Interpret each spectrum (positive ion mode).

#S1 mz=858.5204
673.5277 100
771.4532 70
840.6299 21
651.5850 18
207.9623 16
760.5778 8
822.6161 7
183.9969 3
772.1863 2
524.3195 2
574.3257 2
Ion C46H78NNaO10P+, likely [M+Na]+ of C46H78NO10P; structure open. Likely class: Glycerophospholipids. This scan alone may not settle the call. Estimated probability 0.91. It comes off at 30.5 min.
Annotated peaks: m/z 207.9623 C2H4NNaO7P+; m/z 771.4532 C42H69NaO9P+ loss of C4H9NO

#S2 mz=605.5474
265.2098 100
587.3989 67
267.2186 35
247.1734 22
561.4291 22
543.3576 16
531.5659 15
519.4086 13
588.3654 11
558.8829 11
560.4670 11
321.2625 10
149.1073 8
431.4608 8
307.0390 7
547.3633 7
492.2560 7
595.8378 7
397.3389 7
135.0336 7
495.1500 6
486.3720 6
The ion is C39H73O4+. This scan alone may not settle the call. It comes off at 30.6 min.

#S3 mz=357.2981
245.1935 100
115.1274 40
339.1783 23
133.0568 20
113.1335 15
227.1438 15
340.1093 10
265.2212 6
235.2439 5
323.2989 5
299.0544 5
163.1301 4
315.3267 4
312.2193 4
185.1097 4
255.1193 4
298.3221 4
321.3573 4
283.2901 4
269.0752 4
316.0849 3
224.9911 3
Best ion formula, uncertain: C21H41O4+. Much of the strong signal is not assigned to this ion. It comes off at 28.5 min.

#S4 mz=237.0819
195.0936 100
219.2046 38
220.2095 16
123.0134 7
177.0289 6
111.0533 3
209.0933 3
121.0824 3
Probably not a sample metabolite as such: calcium adduct ion, CaC8H21O3S+. This scan alone may not settle the call. Estimated probability 0.91. It comes off at 29.9 min.

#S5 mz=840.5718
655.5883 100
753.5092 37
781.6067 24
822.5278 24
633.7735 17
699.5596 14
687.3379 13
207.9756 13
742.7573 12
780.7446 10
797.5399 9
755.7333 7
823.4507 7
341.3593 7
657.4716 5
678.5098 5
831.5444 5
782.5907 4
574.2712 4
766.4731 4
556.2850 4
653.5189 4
Best ion formula, uncertain: C46H83NO10P+. Likely class: Glycerophospholipids. Estimated probability 0.56. It comes off at 25.6 min.
Annotated peaks: m/z 207.9756 C5H5O7P+•; m/z 678.5098 C43H68NO5+; m/z 753.5092 C45H72NO6P+•

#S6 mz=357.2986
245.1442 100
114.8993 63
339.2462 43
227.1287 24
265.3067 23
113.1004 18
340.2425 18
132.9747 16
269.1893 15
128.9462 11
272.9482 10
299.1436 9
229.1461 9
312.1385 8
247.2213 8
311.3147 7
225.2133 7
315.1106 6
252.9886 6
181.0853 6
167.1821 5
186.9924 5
Best ion formula, uncertain: C21H41O4+. This scan alone may not settle the call. Much of the strong signal is not assigned to this ion. It comes off at 30.7 min.

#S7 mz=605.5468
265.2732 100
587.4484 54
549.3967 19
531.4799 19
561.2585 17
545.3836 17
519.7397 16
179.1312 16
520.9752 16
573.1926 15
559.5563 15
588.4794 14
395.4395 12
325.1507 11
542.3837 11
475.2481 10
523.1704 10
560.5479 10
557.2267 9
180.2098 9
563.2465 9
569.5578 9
The ion is C39H73O4+. This scan alone may not settle the call. It comes off at 32.3 min.

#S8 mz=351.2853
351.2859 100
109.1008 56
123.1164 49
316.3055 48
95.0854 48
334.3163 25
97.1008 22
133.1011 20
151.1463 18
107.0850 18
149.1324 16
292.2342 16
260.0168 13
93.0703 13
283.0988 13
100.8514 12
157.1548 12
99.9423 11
Low-mass fragments fit 149.1324 C11H17+, 133.1011 C10H13+, 123.1164 C9H15+, 109.1008 C8H13+, 107.0850 C8H11+, 97.1008 C7H13+, 95.0854 C7H11+, 93.0703 C7H9+. It comes off at 31.6 min.

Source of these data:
Species: Mus musculus
Instrument: LTQ Orbitrap Velos
Method: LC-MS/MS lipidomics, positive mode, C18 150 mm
Strain: C57BL/6J
Time: 4 days
Extract: MPLEx chloroform/methanol, lipid phase
Material: brain cortex
Treatment: wild-type West Nile virus
Dataset: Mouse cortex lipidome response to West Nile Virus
Tags: omics, lipidomics, WNV
